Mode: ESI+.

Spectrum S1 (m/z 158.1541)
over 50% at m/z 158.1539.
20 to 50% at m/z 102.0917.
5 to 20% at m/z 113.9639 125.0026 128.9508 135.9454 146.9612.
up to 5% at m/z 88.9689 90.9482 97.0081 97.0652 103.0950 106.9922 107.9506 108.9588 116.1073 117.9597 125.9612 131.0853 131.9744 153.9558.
Ion C9H20NO+, likely [M+H]+ of C9H19NO; structure open. It comes off at 188 s.

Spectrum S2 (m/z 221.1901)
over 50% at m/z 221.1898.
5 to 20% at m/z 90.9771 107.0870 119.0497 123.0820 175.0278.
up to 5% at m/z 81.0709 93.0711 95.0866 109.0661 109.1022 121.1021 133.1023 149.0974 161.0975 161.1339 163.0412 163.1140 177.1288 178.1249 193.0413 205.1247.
Ion C15H25O+, likely [M+H]+ of C15H24O; structure open. It comes off at 191 s.

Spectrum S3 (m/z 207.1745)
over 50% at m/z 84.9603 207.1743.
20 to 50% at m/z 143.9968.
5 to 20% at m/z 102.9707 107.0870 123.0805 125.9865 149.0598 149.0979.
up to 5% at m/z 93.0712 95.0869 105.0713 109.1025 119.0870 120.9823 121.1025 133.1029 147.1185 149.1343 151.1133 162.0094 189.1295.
Ion C14H23O+, likely [M+H]+ of C14H22O; structure open. It comes off at 197 s.

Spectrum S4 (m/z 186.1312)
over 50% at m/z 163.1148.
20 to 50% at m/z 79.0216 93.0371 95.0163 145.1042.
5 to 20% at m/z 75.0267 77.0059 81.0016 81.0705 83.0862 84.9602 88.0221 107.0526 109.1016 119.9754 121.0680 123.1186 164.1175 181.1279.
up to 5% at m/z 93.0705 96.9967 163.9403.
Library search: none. No confident formula. Fragments with one fitting formula: 109.1016 C8H13+, 83.0862 C6H11+, 81.0705 C6H9+. It comes off at 182 s.

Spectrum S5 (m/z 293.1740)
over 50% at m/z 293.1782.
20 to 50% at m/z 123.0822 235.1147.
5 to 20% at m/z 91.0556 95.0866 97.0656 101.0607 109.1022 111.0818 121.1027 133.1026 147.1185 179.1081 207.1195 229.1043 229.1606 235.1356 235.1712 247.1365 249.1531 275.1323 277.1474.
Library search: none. No confident formula. Fragments with one fitting formula: 109.1022 C8H13+, 101.0607 C5H9O2+, 97.0656 C6H9O+. It comes off at 191 s.

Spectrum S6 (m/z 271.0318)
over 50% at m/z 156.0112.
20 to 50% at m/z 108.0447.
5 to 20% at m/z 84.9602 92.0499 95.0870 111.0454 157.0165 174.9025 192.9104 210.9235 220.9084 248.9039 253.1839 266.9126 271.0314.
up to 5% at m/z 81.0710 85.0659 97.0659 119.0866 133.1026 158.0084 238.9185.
Tentatively sulfamethizole, Cc1nnc(NS(=O)(=O)c2ccc(N)cc2)s1 (C9H10N4O2S2, [M+H]+). It comes off at 187 s.
Structure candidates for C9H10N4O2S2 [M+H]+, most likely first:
sulfamethizole, Cc1nnc(NS(=O)(=O)c2ccc(N)cc2)s1 (67%)
Cc1nsc(NS(=O)(=O)c2ccc(N)cc2)n1 (7%)
something else (26%)
Peak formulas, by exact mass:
271.0314 = precursor
156.0112 = C6H6NO2S+
108.0447 = C6H6NO+
92.0499 = C6H6N+

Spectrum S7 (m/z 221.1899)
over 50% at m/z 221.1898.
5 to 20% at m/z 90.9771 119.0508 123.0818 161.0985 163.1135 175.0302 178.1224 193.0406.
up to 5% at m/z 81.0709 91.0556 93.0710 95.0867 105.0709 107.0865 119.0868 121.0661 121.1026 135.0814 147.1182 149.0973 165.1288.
Ion C15H25O+, likely [M+H]+ of C15H24O; structure open. It comes off at 185 s.

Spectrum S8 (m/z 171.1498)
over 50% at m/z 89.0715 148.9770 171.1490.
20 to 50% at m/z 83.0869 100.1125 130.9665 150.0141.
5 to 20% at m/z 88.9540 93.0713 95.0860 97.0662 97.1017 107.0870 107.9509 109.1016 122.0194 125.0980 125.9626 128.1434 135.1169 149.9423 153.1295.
Ion C9H19N2O+, likely [M+H]+ of C9H18N2O; structure open. It comes off at 185 s.

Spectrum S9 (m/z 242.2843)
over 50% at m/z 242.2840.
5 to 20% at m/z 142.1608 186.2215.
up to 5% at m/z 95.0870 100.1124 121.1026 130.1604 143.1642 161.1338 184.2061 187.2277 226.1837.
Tentative composition C16H36N+. The call may need more than this one scan. It comes off at 180 s.

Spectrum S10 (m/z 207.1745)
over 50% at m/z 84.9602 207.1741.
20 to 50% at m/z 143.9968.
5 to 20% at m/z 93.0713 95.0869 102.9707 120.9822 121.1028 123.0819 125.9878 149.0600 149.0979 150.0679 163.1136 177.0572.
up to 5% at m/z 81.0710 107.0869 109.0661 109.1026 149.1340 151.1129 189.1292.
Ion C14H23O+, likely [M+H]+ of C14H22O; structure open. Much of the strong signal is not assigned to this ion. It comes off at 185 s.

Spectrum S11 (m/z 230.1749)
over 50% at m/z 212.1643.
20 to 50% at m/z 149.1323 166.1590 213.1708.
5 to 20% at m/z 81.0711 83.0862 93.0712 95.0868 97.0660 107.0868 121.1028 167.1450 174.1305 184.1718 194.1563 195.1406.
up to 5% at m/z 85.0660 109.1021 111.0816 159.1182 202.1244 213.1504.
Ion formula C12H24NO3+; adduct and structure open. This scan alone may not settle the call. It comes off at 196 s.
Peak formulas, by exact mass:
212.1643 = C12H22NO2+ (H2O lost)
166.1590 = C11H20N+ (CH2O2 + H2O lost)
149.1323 = C11H17+ (CH7NO3 lost)
111.0816 = C7H11O+
109.1021 = C8H13+
107.0868 = C8H11+
97.0660 = C6H9O+
85.0660 = C5H9O+
83.0862 = C6H11+
81.0711 = C6H9+

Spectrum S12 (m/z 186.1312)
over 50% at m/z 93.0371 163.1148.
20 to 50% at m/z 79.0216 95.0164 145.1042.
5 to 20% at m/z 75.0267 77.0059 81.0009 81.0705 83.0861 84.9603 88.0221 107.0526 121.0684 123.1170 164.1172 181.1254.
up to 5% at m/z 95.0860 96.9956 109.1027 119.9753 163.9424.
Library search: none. No confident formula. Fragments with one fitting formula: 123.1170 C9H15+, 83.0861 C6H11+, 81.0705 C6H9+. It comes off at 188 s.

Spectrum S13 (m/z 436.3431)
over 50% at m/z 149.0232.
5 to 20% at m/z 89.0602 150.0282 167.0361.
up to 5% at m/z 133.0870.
Ion C26H46NO4+, likely [M+NH4]+ of C26H42O4; structure open. Class: Benzene and substituted derivatives. It comes off at 187 s.
Structure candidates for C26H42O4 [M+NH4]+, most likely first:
Dinonyl phthalate, CCCCCCCCCOC(=O)c1ccccc1C(=O)OCCCCCCCCC (10%)
dinonan-2-yl benzene-1,3-dicarboxylate, CCCCCCCC(C)OC(=O)c1cccc(C(=O)OC(C)CCCCCCC)c1 (3%)
Di(2,6-dimethyl-4-heptyl) phthalate, CC(C)CC(CC(C)C)OC(=O)c1ccccc1C(=O)OC(CC(C)C)CC(C)C (3%)
something else (84%)
Peak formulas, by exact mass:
149.0232 = C8H5O3+

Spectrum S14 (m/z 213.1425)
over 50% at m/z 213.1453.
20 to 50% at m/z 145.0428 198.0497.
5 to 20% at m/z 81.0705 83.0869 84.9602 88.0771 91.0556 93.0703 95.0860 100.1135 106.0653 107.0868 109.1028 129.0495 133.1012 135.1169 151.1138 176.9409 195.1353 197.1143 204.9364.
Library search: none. No confident formula. Fragments with one fitting formula: 135.1169 C10H15+, 95.0860 C7H11+, 93.0703 C7H9+, 81.0705 C6H9+. It comes off at 183 s.

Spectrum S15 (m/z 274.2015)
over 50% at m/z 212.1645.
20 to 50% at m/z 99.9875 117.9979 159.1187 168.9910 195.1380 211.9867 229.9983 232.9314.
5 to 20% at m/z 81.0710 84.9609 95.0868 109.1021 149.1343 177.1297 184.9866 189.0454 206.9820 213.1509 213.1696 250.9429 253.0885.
Tentative composition C14H28NO4+. Much of the strong signal is not assigned to this ion. It comes off at 199 s.

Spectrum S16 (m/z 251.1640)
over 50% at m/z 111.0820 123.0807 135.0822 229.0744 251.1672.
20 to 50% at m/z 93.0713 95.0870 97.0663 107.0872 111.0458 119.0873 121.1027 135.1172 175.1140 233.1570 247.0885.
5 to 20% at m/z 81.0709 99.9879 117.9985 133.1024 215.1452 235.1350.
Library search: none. No confident formula. Fragments with one fitting formula: 135.1172 C10H15+, 123.0807 C8H11O+. It comes off at 189 s.

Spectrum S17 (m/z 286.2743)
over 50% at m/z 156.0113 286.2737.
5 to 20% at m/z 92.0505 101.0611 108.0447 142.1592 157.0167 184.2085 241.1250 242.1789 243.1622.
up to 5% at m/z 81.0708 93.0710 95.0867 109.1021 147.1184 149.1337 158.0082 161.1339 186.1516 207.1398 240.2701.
Tentative composition C17H36NO2+. It comes off at 198 s.

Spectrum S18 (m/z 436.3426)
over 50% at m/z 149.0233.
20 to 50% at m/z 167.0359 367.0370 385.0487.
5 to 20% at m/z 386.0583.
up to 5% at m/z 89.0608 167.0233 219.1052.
Ion C26H46NO4+, likely [M+NH4]+ of C26H42O4; structure open. It comes off at 196 s.
Structure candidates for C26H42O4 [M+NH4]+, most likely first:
Dinonyl phthalate, CCCCCCCCCOC(=O)c1ccccc1C(=O)OCCCCCCCCC (7%)
bis[(2R)-nonan-2-yl] benzene-1,4-dicarboxylate, CCCCCCCC(C)OC(=O)c1ccc(C(=O)OC(C)CCCCCCC)cc1 (4%)
dinonan-2-yl benzene-1,3-dicarboxylate, CCCCCCCC(C)OC(=O)c1cccc(C(=O)OC(C)CCCCCCC)c1 (4%)
Di(2,6-dimethyl-4-heptyl) phthalate, CC(C)CC(CC(C)C)OC(=O)c1ccccc1C(=O)OC(CC(C)C)CC(C)C (4%)
bis(2-ethylheptyl) benzene-1,2-dicarboxylate, CCCCCC(CC)COC(=O)c1ccccc1C(=O)OCC(CC)CCCCC (3%)
something else (78%)
Peak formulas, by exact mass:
149.0233 = C8H5O3+

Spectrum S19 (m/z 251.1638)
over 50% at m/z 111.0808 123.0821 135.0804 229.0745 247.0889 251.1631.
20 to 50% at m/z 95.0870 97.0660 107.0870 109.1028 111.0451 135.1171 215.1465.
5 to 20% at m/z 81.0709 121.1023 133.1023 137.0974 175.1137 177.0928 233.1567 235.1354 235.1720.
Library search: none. No confident formula. Fragments with one fitting formula: 135.1171 C10H15+, 111.0808 C7H11O+. It comes off at 183 s.

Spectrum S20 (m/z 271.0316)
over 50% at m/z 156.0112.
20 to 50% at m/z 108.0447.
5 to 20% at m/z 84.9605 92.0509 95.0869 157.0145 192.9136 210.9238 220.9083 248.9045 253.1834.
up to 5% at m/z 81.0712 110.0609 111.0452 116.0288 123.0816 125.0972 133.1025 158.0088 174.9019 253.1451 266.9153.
Likely sulfamethizole, Cc1nnc(NS(=O)(=O)c2ccc(N)cc2)s1 (C9H10N4O2S2, [M+H]+). This scan alone may not settle the call. It comes off at 182 s.
Structure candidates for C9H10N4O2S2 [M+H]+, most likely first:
sulfamethizole, Cc1nnc(NS(=O)(=O)c2ccc(N)cc2)s1 (73%)
Cc1nsc(NS(=O)(=O)c2ccc(N)cc2)n1 (6%)
something else (21%)
Peak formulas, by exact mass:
156.0112 = C6H6NO2S+ from *S(=O)(=O)c1ccc(N)cc1
111.0452 = C6H7O2+
108.0447 = C6H6NO+

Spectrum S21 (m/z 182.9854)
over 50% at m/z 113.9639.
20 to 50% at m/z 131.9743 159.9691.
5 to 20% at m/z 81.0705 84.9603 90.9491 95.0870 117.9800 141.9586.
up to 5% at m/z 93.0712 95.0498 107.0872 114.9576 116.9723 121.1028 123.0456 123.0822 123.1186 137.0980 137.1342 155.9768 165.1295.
Likely inorganic or metal-containing ion. It comes off at 183 s.

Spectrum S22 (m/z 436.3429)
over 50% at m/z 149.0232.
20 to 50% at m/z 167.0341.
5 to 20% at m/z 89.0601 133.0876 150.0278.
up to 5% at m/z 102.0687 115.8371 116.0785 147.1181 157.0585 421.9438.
Ion C26H46NO4+, likely [M+NH4]+ of C26H42O4; structure open. It comes off at 180 s.
Structure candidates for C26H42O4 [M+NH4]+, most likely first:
Dinonyl phthalate, CCCCCCCCCOC(=O)c1ccccc1C(=O)OCCCCCCCCC (10%)
dinonan-2-yl benzene-1,3-dicarboxylate, CCCCCCCC(C)OC(=O)c1cccc(C(=O)OC(C)CCCCCCC)c1 (3%)
Di(2,6-dimethyl-4-heptyl) phthalate, CC(C)CC(CC(C)C)OC(=O)c1ccccc1C(=O)OC(CC(C)C)CC(C)C (3%)
something else (84%)
Peak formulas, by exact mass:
167.0341 = C8H7O4+
149.0232 = C8H5O3+

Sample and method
Acquired on: Orbitrap (Q-Exactive)
Study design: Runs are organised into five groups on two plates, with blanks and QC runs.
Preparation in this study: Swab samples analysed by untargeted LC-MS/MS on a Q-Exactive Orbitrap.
Run type: pooled QC
